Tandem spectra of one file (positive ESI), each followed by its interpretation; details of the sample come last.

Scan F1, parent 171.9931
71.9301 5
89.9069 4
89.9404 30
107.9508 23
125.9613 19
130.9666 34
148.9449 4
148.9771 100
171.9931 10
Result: Likely inorganic or metal-containing ion. Confidence 0.80. Elutes at 8.5 min.

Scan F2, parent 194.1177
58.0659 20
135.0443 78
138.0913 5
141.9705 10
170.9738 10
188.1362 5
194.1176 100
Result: Tentatively (4-carboxyphenyl)methyl-trimethylazanium, C[N+](C)(C)Cc1ccc(C(=O)O)cc1 (C11H16NO2, [M]+). Confidence 0.56. Elutes at 8.9 min.
Chance of each structure for C11H16NO2 [M]+: (4-carboxyphenyl)methyl-trimethylazanium, C[N+](C)(C)Cc1ccc(C(=O)O)cc1: 0.56 | (3-carboxyphenyl)methyl-trimethylazanium, C[N+](C)(C)Cc1cccc(C(=O)O)c1: 0.06 | none of these: 0.38
Fragment ions: 58.0659 = C3H8N+ | 135.0443 = C8H7O2+ (C3H9N lost) | 138.0913 = C8H12NO+ (C3H4O lost) | 194.1176 = precursor

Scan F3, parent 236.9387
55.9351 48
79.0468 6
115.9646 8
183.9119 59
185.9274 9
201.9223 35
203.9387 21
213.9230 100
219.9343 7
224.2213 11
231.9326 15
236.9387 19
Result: Likely inorganic or metal-containing ion. Confidence 0.80. Elutes at 8.9 min.

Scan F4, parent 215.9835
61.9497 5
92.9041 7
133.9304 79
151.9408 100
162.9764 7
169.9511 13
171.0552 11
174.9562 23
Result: Likely inorganic or metal-containing ion. Confidence 0.80. Elutes at 9.4 min.

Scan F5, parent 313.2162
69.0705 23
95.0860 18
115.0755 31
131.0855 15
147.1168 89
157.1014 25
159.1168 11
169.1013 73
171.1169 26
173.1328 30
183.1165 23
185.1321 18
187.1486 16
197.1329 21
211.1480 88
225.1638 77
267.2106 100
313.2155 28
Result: Ion formula C21H29O2+; adduct and structure open. Likely class: Prenol lipids. Confidence 1.00. Elutes at 9.5 min.
Fragment ions: 69.0705 = C5H9+ | 95.0860 = C7H11+ | 115.0755 = C6H11O2+ | 131.0855 = C10H11+ | 147.1168 = C11H15+ | 157.1014 = C12H13+ | 159.1168 = C12H15+ | 169.1013 = C13H13+ | 171.1169 = C13H15+ | 173.1328 = C13H17+ | 183.1165 = C14H15+ | 187.1486 = C14H19+ | 197.1329 = C15H17+ | 211.1480 = C16H19+ | 225.1638 = C17H21+ (C4H8O2 lost) | 313.2155 = precursor

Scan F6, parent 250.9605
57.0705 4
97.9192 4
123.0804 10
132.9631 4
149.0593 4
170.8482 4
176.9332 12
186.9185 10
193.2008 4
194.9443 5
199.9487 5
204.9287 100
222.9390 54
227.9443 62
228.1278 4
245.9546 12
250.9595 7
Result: Likely inorganic or metal-containing ion. Confidence 0.80. Elutes at 9.5 min.

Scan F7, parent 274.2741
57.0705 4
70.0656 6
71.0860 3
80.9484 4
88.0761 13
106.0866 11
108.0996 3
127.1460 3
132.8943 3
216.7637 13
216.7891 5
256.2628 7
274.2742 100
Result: Ion formula C16H36NO2+; adduct and structure open. Confidence 0.99. Elutes at 9.6 min.
Fragment ions: 57.0705 = C4H9+ | 70.0656 = C4H8N+ | 71.0860 = C5H11+ | 88.0761 = C4H10NO+ | 106.0866 = C4H12NO2+ | 274.2742 = precursor

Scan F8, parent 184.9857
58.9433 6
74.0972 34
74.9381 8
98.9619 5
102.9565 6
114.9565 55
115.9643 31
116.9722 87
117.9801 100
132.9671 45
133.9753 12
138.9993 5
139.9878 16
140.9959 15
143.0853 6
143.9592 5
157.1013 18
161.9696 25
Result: Likely inorganic or metal-containing ion. Confidence 0.80. Elutes at 9.7 min.

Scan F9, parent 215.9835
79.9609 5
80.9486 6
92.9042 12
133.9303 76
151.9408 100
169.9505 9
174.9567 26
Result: Likely inorganic or metal-containing ion. Confidence 0.80. Elutes at 9.8 min.

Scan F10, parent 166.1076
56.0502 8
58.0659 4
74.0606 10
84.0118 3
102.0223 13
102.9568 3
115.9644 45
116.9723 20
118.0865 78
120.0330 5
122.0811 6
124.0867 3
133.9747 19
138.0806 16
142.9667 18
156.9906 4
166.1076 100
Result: Ion formula C6H16NO4+; adduct and structure open. Elutes at 9.9 min.

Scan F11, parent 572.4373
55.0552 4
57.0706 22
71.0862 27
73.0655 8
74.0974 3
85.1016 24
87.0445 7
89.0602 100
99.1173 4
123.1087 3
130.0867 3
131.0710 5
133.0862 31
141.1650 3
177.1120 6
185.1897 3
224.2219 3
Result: [M+NH4]+ of C28H58O10; a weak lead is CCCCCCCCCCOCCOCCOCCOCCOCCOCCOCCOCCOCCO or something close to it. Confidence 0.53. Elutes at 9.9 min.
Chance of each structure for C28H58O10 [M+NH4]+: CCCCCCCCCCOCCOCCOCCOCCOCCOCCOCCOCCOCCO: 0.53 | CC(C)CCCCCCCOCCOCCOCCOCCOCCOCCOCCOCCOCCO: 0.04 | none of these: 0.43
Fragment ions: 57.0706 = C4H9+ | 71.0862 = C5H11+ | 73.0655 = C4H9O+ | 85.1016 = C6H13+ | 87.0445 = C4H7O2+ | 89.0602 = C4H9O2+ | 99.1173 = C7H15+ | 131.0710 = C6H11O3+ | 133.0862 = C6H13O3+ | 177.1120 = C8H17O4+

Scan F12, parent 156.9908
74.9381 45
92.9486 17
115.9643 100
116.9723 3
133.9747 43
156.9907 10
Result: Likely inorganic or metal-containing ion. Confidence 0.80. Elutes at 9.9 min.

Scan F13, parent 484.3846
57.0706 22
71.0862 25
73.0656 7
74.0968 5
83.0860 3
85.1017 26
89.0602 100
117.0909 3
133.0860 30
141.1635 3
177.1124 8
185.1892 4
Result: [M+NH4]+ of C24H50O8; a weak lead is CCCCCCCCCCOCCOCCOCCOCCOCCOCCOCCO or something close to it. Confidence 0.67. Elutes at 9.9 min.
Chance of each structure for C24H50O8 [M+NH4]+: CCCCCCCCCCOCCOCCOCCOCCOCCOCCOCCO: 0.67 | none of these: 0.33
Fragment ions: 57.0706 = C4H9+ | 71.0862 = C5H11+ | 73.0656 = C4H9O+ | 85.1017 = C6H13+ | 89.0602 = C4H9O2+ | 133.0860 = C6H13O3+ | 177.1124 = C8H17O4+

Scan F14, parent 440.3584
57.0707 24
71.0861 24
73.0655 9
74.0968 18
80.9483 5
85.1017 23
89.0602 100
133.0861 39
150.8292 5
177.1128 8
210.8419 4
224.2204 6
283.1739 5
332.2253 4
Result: [M+NH4]+ of C22H46O7; a weak lead is CCCCCCCCCCOCCOCCOCCOCCOCCOCCO or something close to it. Likely class: Organooxygen compounds. Confidence 0.61. Elutes at 9.9 min.
Chance of each structure for C22H46O7 [M+NH4]+: CCCCCCCCCCOCCOCCOCCOCCOCCOCCO: 0.61 | CC(C)CCCCCCCOCCOCCOCCOCCOCCOCCO: 0.06 | none of these: 0.33
Fragment ions: 57.0707 = C4H9+ | 71.0861 = C5H11+ | 73.0655 = C4H9O+ | 85.1017 = C6H13+ | 89.0602 = C4H9O2+ | 133.0861 = C6H13O3+ | 177.1128 = C8H17O4+

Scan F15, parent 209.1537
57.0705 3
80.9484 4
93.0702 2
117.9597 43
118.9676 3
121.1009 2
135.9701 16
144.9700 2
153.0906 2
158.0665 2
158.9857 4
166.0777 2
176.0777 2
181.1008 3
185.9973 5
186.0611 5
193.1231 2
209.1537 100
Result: Tentative composition C13H21O2+. This scan alone may not settle the call. Elutes at 9.9 min.

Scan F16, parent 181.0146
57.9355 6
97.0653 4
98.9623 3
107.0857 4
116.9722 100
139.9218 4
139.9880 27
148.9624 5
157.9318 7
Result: Likely inorganic or metal-containing ion. Confidence 0.80. Elutes at 10.0 min.

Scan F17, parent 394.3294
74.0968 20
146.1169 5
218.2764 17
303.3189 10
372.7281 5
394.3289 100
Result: Ion formula C22H45NNaO3+; adduct and structure open. Another ion of the same compound would help confirm this. Elutes at 10.0 min.

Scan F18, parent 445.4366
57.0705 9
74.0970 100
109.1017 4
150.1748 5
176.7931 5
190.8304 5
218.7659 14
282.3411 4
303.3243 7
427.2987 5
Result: Formula candidates: C26H57N2O3+, score 0.59. The first would be C26H56N2O3 as [M+H]+. If C26H57N2O3+: peaks explained: 109.1017 C8H13+, 74.0970 C4H12N+, 57.0705 C4H9+. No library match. Elutes at 10.0 min.

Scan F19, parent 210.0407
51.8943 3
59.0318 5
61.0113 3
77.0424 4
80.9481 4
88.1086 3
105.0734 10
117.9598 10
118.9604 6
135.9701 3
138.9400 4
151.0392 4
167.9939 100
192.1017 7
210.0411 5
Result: Precursor loses C3H6 to 167.9939. Formula candidates: C10H12NS2+, score 0.17. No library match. Elutes at 10.0 min.

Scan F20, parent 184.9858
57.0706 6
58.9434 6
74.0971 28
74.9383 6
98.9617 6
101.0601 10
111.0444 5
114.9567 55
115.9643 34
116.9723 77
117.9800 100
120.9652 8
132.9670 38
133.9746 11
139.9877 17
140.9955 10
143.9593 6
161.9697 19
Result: Likely inorganic or metal-containing ion. Confidence 0.80. Elutes at 10.1 min.

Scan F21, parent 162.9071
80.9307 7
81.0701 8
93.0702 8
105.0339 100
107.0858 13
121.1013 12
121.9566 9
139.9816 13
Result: Formula: undetermined. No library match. Elutes at 10.2 min.

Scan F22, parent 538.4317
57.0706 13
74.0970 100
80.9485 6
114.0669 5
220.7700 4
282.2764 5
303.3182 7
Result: Tentative composition C28H60NO8+. Another ion of the same compound would help confirm this. Confidence 0.78. Elutes at 10.5 min.
Fragment ions: 57.0706 = C4H9+ | 74.0970 = C4H12N+

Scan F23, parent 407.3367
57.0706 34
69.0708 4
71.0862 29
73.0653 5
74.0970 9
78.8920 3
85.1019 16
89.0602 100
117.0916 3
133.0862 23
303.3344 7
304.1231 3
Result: Likely Laureth-5, CCCCCCCCCCCCOCCOCCOCCOCCOCCO or a close isomer (C22H46O6, [M+H]+). Likely class: Organooxygen compounds. Confidence 0.89. Elutes at 10.5 min.
Chance of each structure for C22H46O6 [M+H]+: Laureth-5, CCCCCCCCCCCCOCCOCCOCCOCCOCCO: 0.89 | none of these: 0.11
Fragment ions: 57.0706 = C4H9+ | 71.0862 = C5H11+ | 73.0653 = C4H9O+ | 85.1019 = C6H13+

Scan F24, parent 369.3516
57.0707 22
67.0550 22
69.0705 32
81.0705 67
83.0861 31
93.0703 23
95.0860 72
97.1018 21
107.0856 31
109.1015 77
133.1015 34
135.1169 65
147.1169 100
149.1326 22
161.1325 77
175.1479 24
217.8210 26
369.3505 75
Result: Formula: undetermined. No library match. Elutes at 10.5 min.

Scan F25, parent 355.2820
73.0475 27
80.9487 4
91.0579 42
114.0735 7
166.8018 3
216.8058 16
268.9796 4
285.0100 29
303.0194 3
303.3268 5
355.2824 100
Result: Likely siloxane background ion. This scan alone may not settle the call. Confidence 0.93. Elutes at 10.6 min.

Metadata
Acquired on: Q Exactive HF
Run details: run type: blank; method: LC-MS/MS positive mode, Q Exactive HF
Project: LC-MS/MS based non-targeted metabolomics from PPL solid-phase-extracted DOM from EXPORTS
Keywords: DOM, LC-MS/MS
Accession: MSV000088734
